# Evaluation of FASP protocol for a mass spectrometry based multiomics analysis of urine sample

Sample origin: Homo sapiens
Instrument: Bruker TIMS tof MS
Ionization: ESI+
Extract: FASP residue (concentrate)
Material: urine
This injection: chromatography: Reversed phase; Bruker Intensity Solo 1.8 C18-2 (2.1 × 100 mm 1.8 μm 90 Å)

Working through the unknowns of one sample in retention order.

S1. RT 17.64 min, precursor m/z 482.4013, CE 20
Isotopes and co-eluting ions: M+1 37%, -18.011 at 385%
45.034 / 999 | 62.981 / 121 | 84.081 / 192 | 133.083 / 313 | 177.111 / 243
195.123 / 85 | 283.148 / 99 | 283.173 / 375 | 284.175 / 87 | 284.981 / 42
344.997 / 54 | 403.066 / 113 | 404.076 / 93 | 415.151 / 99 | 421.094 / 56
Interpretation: By mass alone: 84.081 C5H10N+, 45.034 C2H5O+. Possible markers: 84.081 (lysine or pipecolate immonium).

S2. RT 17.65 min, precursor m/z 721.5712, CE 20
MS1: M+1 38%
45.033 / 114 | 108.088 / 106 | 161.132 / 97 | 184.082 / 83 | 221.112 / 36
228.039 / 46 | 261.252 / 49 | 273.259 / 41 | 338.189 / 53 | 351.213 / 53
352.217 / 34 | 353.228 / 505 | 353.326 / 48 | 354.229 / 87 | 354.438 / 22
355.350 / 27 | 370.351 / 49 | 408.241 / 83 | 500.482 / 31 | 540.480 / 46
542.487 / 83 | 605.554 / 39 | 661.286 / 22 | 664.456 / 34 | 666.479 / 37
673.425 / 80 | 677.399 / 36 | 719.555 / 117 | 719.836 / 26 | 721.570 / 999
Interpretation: By mass alone: 161.132 C12H17+, 45.033 C2H5O+.

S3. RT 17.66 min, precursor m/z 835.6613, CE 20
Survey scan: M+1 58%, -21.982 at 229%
86.097 / 192 = C5H12N+ | 113.133 / 65 = C8H17+ | 146.980 / 460 | 184.073 / 707 | 423.235 / 59
568.505 / 67 = C36H67NNaO2+ | 613.606 / 56 | 629.546 / 76 | 630.552 / 126 | 631.616 / 68 = C46H79+
650.514 / 89 | 650.586 / 104 | 651.530 / 312 | 651.582 / 68 | 652.532 / 158
652.601 / 771 = C44H78NO2+ | 652.634 / 60 = C43H83NNaO+ | 653.474 / 120 | 653.543 / 119 | 653.604 / 438
654.476 / 74 | 654.595 / 72 | 655.489 / 68 | 726.575 / 60 | 745.475 / 76
767.581 / 64 | 770.593 / 57 | 775.588 / 72 | 776.587 / 213 = C44H84NNaO6P+ loss of C3H9N | 780.549 / 83
782.558 / 74 | 817.480 / 70 | 821.455 / 71 | 833.580 / 191 | 833.651 / 126
835.663 / 999 = precursor
Interpretation: Ion formula probably C47H93N2NaO6P+. Confidence 0.57.

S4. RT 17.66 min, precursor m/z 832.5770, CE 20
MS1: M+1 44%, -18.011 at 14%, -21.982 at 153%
67.053 / 93 | 119.084 / 106 | 125.004 / 86 | 146.981 / 848 = C2H5NaO4P+ | 184.072 / 877
185.076 / 129 | 269.220 / 109 | 313.274 / 97 = C22H35N+• | 342.316 / 113 | 389.214 / 86
489.235 / 106 = C25H39NaO6P+ | 624.509 / 102 | 625.512 / 113 | 627.532 / 372 = C41H71O4+ | 628.517 / 84
630.623 / 86 | 649.510 / 290 | 650.518 / 202 | 650.583 / 372 | 651.530 / 341
652.595 / 394 = C42H79NNaO2+ | 652.788 / 111 | 653.466 / 93 = C39H67NaO4P+ | 653.663 / 91 | 661.483 / 91 = C39H68NO5P+•
679.489 / 142 | 689.644 / 111 | 773.513 / 113 | 776.527 / 142 = C43H78NaO8P+• | 776.595 / 155
781.557 / 86 | 803.488 / 102 | 812.606 / 104 | 830.562 / 379 | 830.676 / 146
832.578 / 999 = precursor
Interpretation: Ion formula probably C46H84NNaO8P+. A better scan would help confirm this. Confidence 0.72.

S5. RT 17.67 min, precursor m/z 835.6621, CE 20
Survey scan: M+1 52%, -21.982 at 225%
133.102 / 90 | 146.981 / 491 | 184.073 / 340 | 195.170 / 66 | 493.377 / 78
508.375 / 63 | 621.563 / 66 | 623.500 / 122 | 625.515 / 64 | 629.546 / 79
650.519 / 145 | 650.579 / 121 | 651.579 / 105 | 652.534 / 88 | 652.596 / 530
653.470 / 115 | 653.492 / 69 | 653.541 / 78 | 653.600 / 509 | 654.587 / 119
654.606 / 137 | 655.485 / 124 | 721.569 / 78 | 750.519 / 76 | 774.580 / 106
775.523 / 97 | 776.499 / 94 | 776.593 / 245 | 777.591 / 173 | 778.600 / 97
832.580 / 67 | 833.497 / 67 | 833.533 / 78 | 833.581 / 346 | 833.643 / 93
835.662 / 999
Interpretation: A weak lead: SM 42:2;O2, C47H93N2O6P, [M+Na]+.

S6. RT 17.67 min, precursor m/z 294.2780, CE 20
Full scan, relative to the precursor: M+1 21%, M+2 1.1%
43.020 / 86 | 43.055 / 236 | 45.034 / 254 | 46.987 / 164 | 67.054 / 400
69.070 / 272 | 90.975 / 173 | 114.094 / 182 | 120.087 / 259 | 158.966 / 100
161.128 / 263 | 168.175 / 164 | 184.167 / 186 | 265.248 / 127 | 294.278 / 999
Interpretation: Ion formula probably C19H36NO+.

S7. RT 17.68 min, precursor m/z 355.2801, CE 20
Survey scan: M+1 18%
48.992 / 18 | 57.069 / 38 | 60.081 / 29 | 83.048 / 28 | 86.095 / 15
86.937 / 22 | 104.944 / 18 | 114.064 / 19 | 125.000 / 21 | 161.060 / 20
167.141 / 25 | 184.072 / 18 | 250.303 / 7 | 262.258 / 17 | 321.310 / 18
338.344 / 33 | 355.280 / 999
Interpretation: By mass alone: 60.081 C3H10N+, 57.069 C4H9+.

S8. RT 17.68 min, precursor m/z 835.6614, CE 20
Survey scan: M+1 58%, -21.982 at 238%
141.163 / 117 = C10H21+ | 146.981 / 924 = C2H5NaO4P+ | 184.073 / 538 | 185.074 / 103 | 218.196 / 91
521.223 / 99 | 523.377 / 82 | 577.506 / 91 | 625.512 / 82 | 625.530 / 109 = C38H74O4P+
629.548 / 146 | 649.508 / 140 | 650.513 / 140 | 651.527 / 327 | 652.529 / 119
652.543 / 124 | 652.595 / 924 = C42H79NNaO2+ | 653.476 / 146 | 653.600 / 999 | 654.609 / 156
655.495 / 134 | 655.617 / 84 | 657.361 / 89 | 677.542 / 95 | 697.495 / 84
725.550 / 89 | 748.562 / 84 | 774.578 / 93 | 776.591 / 262 = C44H84NNaO6P+ loss of C3H9N | 777.601 / 78
778.601 / 210 | 826.094 / 103 | 833.535 / 91 | 833.579 / 393 | 833.650 / 173
835.662 / 970 = precursor
Interpretation: Ion formula probably C47H93N2NaO6P+. Confidence 0.57.

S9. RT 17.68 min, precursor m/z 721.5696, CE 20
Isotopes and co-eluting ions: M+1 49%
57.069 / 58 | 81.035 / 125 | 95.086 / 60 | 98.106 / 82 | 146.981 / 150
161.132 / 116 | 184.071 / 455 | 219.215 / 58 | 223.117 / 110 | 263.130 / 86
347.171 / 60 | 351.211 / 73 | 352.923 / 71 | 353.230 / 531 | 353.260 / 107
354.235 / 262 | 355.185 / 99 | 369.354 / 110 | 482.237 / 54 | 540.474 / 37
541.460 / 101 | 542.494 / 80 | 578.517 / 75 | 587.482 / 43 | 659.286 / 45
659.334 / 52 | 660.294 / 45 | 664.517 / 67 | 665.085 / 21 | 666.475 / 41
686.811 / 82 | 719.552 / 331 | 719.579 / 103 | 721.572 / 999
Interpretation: By mass alone: 161.132 C12H17+, 95.086 C7H11+, 57.069 C4H9+.

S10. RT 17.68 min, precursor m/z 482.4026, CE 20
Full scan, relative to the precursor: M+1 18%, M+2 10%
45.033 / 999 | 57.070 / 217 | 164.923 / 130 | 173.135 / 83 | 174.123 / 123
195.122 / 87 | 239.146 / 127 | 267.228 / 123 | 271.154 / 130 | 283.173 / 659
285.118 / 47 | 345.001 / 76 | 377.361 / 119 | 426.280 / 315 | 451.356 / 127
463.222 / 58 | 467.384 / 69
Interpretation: By mass alone: 174.123 C7H16N3O2+, 57.070 C4H9+, 45.033 C2H5O+.

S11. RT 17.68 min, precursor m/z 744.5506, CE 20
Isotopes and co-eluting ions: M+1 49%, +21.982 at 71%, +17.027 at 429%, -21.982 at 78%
60.082 / 87 | 69.069 / 121 = C5H9+ | 95.084 / 87 | 120.986 / 53 | 146.981 / 56
165.161 / 72 | 184.073 / 999 = C5H15NO4P+ | 185.075 / 117 | 210.186 / 42 | 255.183 / 61
308.298 / 51 | 374.219 / 58 | 375.215 / 142 = C22H31O5+ | 376.217 / 48 | 378.232 / 61
379.245 / 59 = C22H35O5+ | 383.327 / 50 | 413.261 / 54 | 464.379 / 64 | 542.484 / 68
578.515 / 62 | 579.519 / 59 | 726.561 / 86 | 729.199 / 44 | 729.583 / 54
742.555 / 48 | 742.581 / 106 | 744.549 / 294 = precursor
Interpretation: Ion formula probably C41H79NO8P+.

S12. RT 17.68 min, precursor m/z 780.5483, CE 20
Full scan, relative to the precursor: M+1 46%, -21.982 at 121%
109.101 / 45 = C8H13+ | 124.998 / 76 | 146.981 / 639 = C2H5NaO4P+ | 184.073 / 999 | 575.500 / 137
576.506 / 58 | 577.516 / 56 | 597.482 / 91 | 598.491 / 48 = C33H70NNaO4P+ | 599.500 / 59
721.474 / 93 = C39H71NaO8P+ loss of C3H9N | 780.548 / 577 = precursor
Interpretation: Ion formula probably C42H80NNaO8P+. Confidence 0.62.

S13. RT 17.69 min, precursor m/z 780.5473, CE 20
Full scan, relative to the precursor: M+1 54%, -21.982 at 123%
41.039 / 41 = C3H5+ | 86.096 / 41 = C5H12N+ | 123.118 / 51 | 125.000 / 51 | 146.981 / 624 = C2H5NaO4P+
184.073 / 999 | 575.501 / 193 | 577.518 / 70 = C37H69O4+ | 597.483 / 124 | 598.486 / 60
600.504 / 52 | 721.475 / 91 = C39H71NaO8P+ loss of C3H9N | 722.475 / 45 | 780.547 / 824 = precursor
Interpretation: Ion formula probably C42H80NNaO8P+. Class: Glycerophospholipids. Confidence 0.62.

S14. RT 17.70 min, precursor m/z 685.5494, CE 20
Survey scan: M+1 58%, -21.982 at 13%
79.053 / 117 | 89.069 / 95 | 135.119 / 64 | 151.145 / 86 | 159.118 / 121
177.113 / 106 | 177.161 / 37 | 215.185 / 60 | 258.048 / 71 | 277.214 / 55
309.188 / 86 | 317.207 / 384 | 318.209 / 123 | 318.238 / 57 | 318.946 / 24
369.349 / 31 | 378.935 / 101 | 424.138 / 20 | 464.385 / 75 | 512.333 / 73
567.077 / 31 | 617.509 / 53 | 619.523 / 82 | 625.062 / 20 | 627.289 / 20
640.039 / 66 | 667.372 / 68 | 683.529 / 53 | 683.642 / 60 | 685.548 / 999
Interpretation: Ion formula probably C45H74NaO3+. A better scan would help confirm this.

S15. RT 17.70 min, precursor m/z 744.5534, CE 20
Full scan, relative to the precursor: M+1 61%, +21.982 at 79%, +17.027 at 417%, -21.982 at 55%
41.039 / 79 = C3H5+ | 44.049 / 102 = C2H6N+ | 57.065 / 44 | 124.999 / 131 = C2H6O4P+ | 161.132 / 94 = C12H17+
166.061 / 58 = C5H13NO3P+ | 184.073 / 999 = C5H15NO4P+ | 185.073 / 221 | 195.102 / 49 | 318.212 / 69
375.212 / 93 = C15H36O8P+ | 376.220 / 52 | 442.260 / 47 | 464.385 / 43 = C25H55NO4P+ | 599.496 / 58
603.528 / 65 | 604.544 / 43 | 703.572 / 43 | 705.617 / 46 | 724.543 / 49
725.557 / 50 | 727.564 / 90 | 742.566 / 104 | 744.555 / 352 = precursor
Interpretation: Composition C41H79NO8P+; not identified further. Class: Glycerophospholipids. A better scan would help confirm this. Confidence 0.97.

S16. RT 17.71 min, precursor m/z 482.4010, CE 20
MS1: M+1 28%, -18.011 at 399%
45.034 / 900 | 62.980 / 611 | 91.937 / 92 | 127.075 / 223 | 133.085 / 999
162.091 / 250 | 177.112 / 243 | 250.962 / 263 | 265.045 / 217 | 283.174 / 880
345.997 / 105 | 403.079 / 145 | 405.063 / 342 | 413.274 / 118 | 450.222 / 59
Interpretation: By mass alone: 133.085 C6H13O3+, 127.075 C7H11O2+, 45.034 C2H5O+. Possible markers: 133.085 (polyethylene glycol unit).
